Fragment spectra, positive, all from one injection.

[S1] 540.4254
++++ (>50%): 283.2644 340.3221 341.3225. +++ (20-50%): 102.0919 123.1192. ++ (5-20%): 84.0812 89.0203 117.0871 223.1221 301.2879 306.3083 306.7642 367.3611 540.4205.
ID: Ion formula probably C31H58NO6+. Retention time: 471 s.
Fragment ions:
540.4205: C31H58NO6+ (precursor)
340.3221: C21H42NO2+
301.2879: C22H37+
283.2644: C18H35O2+
102.0919: C5H12NO+
84.0812: C5H10N+

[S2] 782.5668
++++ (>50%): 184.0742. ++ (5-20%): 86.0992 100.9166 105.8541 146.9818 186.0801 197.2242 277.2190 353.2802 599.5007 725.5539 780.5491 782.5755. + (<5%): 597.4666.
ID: Ion C44H81NO8P+, likely [M+H]+ of C44H80NO8P; structure open. Class: Glycerophospholipids. Retention time: 528 s.
Fragment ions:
782.5755: C44H81NO8P+ (precursor)
725.5539: C42H78O7P+ (C2H3NO lost)
599.5007: C39H67O4+
597.4666: C35H66O5P+
353.2802: C18H42O4P+

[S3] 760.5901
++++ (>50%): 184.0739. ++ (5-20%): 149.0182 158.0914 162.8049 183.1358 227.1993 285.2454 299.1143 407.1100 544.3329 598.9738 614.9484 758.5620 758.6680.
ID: Ion formula probably C42H83NO8P+. Retention time: 391 s.

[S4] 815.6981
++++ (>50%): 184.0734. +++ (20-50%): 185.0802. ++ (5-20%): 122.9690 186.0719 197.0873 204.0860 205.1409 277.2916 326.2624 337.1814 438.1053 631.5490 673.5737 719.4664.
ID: Ion C47H96N2O6P+, likely [M+H]+ of C47H95N2O6P; structure open. Retention time: 498 s.
Fragment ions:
631.5490: C36H76N2O4P+
184.0734: C5H15NO4P+

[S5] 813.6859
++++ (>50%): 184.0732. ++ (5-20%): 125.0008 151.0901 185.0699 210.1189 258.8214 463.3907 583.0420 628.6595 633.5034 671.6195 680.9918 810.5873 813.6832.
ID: Ion C47H94N2O6P+, likely [M+H]+ of C47H93N2O6P; structure open. Retention time: 486 s.
Fragment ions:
813.6832: C47H94N2O6P+ (precursor)
184.0732: C5H15NO4P+
125.0008: C2H6O4P+

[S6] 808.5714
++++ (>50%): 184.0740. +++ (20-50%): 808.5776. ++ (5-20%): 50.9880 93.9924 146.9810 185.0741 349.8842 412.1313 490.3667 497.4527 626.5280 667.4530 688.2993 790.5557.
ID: Ion C42H83NO11P+, likely [M+H]+ of C42H82NO11P; structure open. Class: Glycerophospholipids. Retention time: 471 s.
Ranked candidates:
0.45 CCCCCCCCCCCCCCCC(=O)OCC(COP(=O)([O-])OCC[N+](C)(C)C)OC(=O)CCCCCCCC1OOC(CCCCCCCC)O1 as [M+H]+
0.07 CCCCCCCCCCCCCCCC(=O)OCC(COP(=O)(O)OCC[N+](C)(C)C)OC(=O)CCCCCCCC1OOOC1CCCCCCCC as [M]+
0.48 none of these
Fragment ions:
808.5776: C42H83NO11P+ (precursor)
790.5557: C42H81NO10P+ (H2O lost)
667.4530: C34H68O10P+
626.5280: C37H73NO4P+
497.4527: C31H61O4+
490.3667: C26H53NO5P+
184.0740: C5H15NO4P+
93.9924: C4NO2+

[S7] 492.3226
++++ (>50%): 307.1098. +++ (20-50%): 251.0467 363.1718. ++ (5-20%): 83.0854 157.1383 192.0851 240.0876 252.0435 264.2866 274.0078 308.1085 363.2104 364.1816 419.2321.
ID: Ion formula probably C28H47NO4P+. This ion alone may not settle the call. Retention time: 493 s.
Fragment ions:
419.2321: C24H36O4P+ (C4H11N lost)
363.2104: C21H32O3P+
363.1718: C20H28O4P+
307.1098: C16H20O4P+
251.0467: C12H12O4P+
83.0854: C6H11+

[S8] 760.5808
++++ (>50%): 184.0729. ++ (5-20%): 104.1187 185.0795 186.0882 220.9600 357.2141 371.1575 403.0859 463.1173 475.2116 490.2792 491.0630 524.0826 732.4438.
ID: Ion formula probably C42H83NO8P+. Retention time: 400 s.

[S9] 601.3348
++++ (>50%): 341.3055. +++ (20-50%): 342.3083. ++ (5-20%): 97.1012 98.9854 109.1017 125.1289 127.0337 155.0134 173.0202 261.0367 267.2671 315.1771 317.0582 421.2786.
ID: Probably LPI 18:0, C27H53O12P, as [M+H]+. Retention time: 423 s.
Fragment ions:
421.2786: C21H41O8+
341.3055: C21H41O3+
315.1771: C23H23O+
267.2671: C18H35O+
261.0367: C6H14O9P+
173.0202: C3H10O6P+
109.1017: C8H13+
98.9854: H4O4P+
97.1012: C7H13+

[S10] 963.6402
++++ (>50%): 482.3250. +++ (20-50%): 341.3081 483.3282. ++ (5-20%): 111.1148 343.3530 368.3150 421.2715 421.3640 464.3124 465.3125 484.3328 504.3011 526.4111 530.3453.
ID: The ion is C46H97N2O14P2+. A better scan would help confirm this. Retention time: 442 s.
Fragment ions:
530.3453: C24H53NO9P+
421.3640: C22H49N2O5+
368.3150: C22H42NO3+

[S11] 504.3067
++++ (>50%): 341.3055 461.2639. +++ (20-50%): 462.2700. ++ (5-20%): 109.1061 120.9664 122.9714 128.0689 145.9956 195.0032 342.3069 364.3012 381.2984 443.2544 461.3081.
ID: Tentatively the lipid LPE 18:0 (C23H48NO7P, [M+Na]+). Retention time: 441 s.
Fragment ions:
461.2639: C21H43NaO7P+ (C2H5N lost)
443.2544: C21H41NaO6P+ (C2H7NO lost)
381.2984: C21H42NaO4+
341.3055: C21H41O3+
195.0032: C3H9NaO6P+
128.0689: C4H11NNaO2+

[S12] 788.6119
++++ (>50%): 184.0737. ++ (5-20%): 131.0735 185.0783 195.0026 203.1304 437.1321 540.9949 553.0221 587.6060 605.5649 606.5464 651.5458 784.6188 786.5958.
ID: Ion formula probably C44H87NO8P+. Retention time: 454 s.
Fragment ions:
651.5458: C40H76O4P+
606.5464: C38H72NO4+
184.0737: C5H15NO4P+

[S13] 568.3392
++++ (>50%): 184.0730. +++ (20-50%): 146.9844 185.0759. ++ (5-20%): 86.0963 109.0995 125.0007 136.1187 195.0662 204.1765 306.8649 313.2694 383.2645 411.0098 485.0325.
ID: Ion formula probably C30H51NO7P+. Retention time: 390 s.
Fragment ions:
195.0662: C10H11O4+
184.0730: C5H15NO4P+
146.9844: C4H4O4P+
125.0007: C2H6O4P+
86.0963: C5H12N+

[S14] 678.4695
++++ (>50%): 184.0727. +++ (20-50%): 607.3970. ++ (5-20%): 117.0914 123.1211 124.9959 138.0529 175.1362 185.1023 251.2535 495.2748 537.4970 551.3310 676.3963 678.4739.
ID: Tentatively the lipid PS O-29:1 (C35H68NO9P, [M+H]+). Retention time: 516 s.
Fragment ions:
678.4739: C35H69NO9P+ (precursor)
607.3970: C31H60O9P+ (C4H9N lost)
551.3310: C27H52O9P+
495.2748: C23H44O9P+
184.0727: C5H15NO4P+
117.0914: C6H13O2+

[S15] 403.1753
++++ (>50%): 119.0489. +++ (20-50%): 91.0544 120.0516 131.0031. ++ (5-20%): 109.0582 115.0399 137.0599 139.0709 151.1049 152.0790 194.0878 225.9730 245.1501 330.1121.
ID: Ion formula probably C22H27O7+. Retention time: 330 s.
Fragment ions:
137.0599: C8H9O2+
119.0489: C8H7O+
115.0399: C5H7O3+
91.0544: C7H7+

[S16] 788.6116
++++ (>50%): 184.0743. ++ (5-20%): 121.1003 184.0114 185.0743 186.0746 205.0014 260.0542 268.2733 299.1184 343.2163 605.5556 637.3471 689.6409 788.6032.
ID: Tentatively the lipid PC 36:1 (C44H86NO8P, [M+H]+). Retention time: 432 s.
Fragment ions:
186.0746: C8H12NO4+
121.1003: C9H13+

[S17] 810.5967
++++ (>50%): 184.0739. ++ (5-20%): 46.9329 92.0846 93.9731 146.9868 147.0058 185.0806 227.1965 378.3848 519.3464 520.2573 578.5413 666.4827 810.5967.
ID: Probably PC 38:4, C46H84NO8P, as [M+H]+. Retention time: 492 s.
Fragment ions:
810.5967: C46H85NO8P+ (precursor)
666.4827: C38H69NO6P+
519.3464: C27H52O7P+
185.0806: C9H13O4+
184.0739: C5H15NO4P+
147.0058: CH8O6P+

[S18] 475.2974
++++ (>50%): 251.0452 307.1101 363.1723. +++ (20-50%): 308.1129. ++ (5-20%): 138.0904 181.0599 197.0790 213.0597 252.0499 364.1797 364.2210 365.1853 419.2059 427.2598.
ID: Ion C28H44O4P+, likely [M+H]+ of C28H43O4P; structure open. A better scan would help confirm this. Retention time: 490 s.
Ranked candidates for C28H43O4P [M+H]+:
0.21 CC(C)(C)CC(C)(C)c1ccc(OP(=O)(O)Oc2ccc(C(C)(C)CC(C)(C)C)cc2)cc1
0.08 bis(4-tert-butylphenyl) 2-ethylhexyl phosphate, CCCCC(CC)COP(=O)(Oc1ccc(C(C)(C)C)cc1)Oc1ccc(C(C)(C)C)cc1
0.05 bis(4-octylphenyl) hydrogen phosphate, CCCCCCCCc1ccc(OP(=O)(O)Oc2ccc(CCCCCCCC)cc2)cc1
0.03 bis(2,4-ditert-butylphenyl) hydrogen phosphate, CC(C)(C)c1ccc(OP(=O)(O)Oc2ccc(C(C)(C)C)cc2C(C)(C)C)c(C(C)(C)C)c1
0.63 none of these
Fragment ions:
365.1853: C20H30O4P+
363.1723: C20H28O4P+
307.1101: C16H20O4P+
251.0452: C12H12O4P+

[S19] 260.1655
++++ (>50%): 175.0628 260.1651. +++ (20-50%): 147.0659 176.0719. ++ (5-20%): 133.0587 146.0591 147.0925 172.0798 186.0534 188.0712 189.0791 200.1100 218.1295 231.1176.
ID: [M+H]+ of C16H21NO2; a weak lead is 2-heptyl-3-hydroxy-4(1H)-Quinolone, CCCCCCCc1nc2ccccc2c(O)c1O or something close to it. A better scan would help confirm this. Retention time: 473 s.
Ranked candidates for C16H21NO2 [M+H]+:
0.39 2-heptyl-3-hydroxy-4(1H)-Quinolone, CCCCCCCc1nc2ccccc2c(O)c1O
0.61 none of these
Fragment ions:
260.1651: C16H22NO2+ (precursor)
188.0712: C11H10NO2+ (C5H12 lost)
176.0719: C10H10NO2+ (C6H12 lost)
146.0591: C9H8NO+

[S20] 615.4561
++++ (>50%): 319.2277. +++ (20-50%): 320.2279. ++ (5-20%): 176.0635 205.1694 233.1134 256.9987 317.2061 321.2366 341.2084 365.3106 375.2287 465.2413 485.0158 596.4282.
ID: Ion formula probably C36H64NaO6+. The call may need more than this one scan. Some main peaks are unassigned, so the spectrum may be mixed. Retention time: 451 s.

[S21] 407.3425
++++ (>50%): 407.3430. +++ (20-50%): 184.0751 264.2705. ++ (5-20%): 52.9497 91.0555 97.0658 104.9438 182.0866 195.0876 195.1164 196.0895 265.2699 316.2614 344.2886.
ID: Fragments with one fitting formula: 97.0658 C6H9O+, 91.0555 C7H7+. Retention time: 523 s.

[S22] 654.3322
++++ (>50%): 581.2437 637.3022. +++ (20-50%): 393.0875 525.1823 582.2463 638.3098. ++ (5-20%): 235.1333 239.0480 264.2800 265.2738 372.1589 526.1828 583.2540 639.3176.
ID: Ion formula probably C33H54NO8P2+. The call may need more than this one scan. Retention time: 521 s.
Ranked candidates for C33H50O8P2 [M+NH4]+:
0.34 CC(C)(C)c1ccc(OP2(=O)OCC3(CO2)COP(=O)(Oc2ccc(C(C)(C)C)cc2C(C)(C)C)OC3)c(C(C)(C)C)c1
0.66 none of these
Fragment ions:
637.3022: C33H51O8P2+ (NH3 lost)
583.2540: C29H45O8P2+ (C4H9N lost)
581.2437: C29H43O8P2+ (C4H11N lost)
525.1823: C25H35O8P2+
393.0875: C15H23O8P2+
235.1333: C14H19O3+

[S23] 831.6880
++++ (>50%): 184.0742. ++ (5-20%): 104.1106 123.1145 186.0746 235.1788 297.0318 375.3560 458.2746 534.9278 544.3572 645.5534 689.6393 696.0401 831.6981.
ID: Ion formula probably C47H96N2O7P+. Retention time: 453 s.
Fragment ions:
831.6981: C47H96N2O7P+ (precursor)
375.3560: C21H47N2O3+
235.1788: C14H23N2O+
186.0746: C8H12NO4+

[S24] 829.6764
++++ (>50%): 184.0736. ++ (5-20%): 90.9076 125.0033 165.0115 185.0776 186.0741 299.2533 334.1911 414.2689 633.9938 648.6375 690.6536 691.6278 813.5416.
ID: Ion formula probably C47H94N2O7P+. Retention time: 486 s.
Fragment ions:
690.6536: C41H89NO4P+
184.0736: C5H15NO4P+

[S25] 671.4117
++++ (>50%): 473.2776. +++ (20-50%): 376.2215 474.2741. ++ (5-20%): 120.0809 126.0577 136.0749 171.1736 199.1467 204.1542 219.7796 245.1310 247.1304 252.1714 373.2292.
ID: Ion formula probably C35H55N6O7+. Retention time: 254 s.
Ranked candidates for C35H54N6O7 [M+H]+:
0.18 CC(C)CC(NC(=O)C(Cc1ccccc1)NC(=O)C1CCCN1C(=O)C1CCCN1C(=O)C(NC(=O)C(N)C(C)C)C(C)C)C(=O)O
0.82 none of these
Fragment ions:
474.2741: C24H36N5O5+
473.2776: C25H37N4O5+
373.2292: C25H29N2O+
252.1714: C13H22N3O2+
245.1310: C19H17+
199.1467: C15H19+
171.1736: C11H23O+
136.0749: C8H10NO+
120.0809: C8H10N+

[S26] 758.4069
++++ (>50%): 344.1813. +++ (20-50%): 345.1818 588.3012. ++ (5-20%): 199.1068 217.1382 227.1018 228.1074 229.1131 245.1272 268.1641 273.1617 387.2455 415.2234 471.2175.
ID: Ion C37H56N7O10+, likely [M+H]+ of C37H55N7O10; structure open. A better scan would help confirm this. Retention time: 238 s.
Ranked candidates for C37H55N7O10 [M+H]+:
0.16 CC(NC(=O)C(N)C(C)C)C(=O)N1CCCC1C(=O)NC(Cc1ccccc1)C(=O)N1CCCC1C(=O)NC(CCC(=O)O)C(=O)NC(C(=O)O)C(C)C (in silico)
0.84 none of these
Fragment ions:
471.2175: C19H31N6O8+
227.1018: C10H15N2O4+
199.1068: C9H15N2O3+

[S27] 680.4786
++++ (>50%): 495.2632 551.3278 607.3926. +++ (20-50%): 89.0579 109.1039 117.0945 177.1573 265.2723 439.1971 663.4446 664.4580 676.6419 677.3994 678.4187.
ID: Ion formula probably C42H67NO4P+. Retention time: 542 s.

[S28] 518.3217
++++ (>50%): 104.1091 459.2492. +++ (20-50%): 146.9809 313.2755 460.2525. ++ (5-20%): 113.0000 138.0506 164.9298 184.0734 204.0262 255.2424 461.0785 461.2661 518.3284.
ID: Tentatively the lipid LPC 16:0 (C24H50NO7P, [M+Na]+). Retention time: 404 s.
Fragment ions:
461.2661: C21H43NaO7P+ (C3H7N lost)
459.2492: C21H41NaO7P+ (C3H9N lost)
313.2755: C19H37O3+
146.9809: C2H5NaO4P+

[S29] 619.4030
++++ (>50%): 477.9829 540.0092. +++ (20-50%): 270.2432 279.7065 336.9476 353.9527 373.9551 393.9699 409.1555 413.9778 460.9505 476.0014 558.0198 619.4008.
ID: Ion formula probably C39H55O6+. The call may need more than this one scan. Some main peaks are unassigned, so the spectrum may be mixed. Retention time: 346 s.

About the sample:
Study organism: Homo sapiens
Acquired on: maXis
Preparation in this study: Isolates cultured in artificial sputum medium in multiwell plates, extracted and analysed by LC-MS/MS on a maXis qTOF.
Material: culture
Medium: artificial sputum medium
Title: CF Strains ASM Media
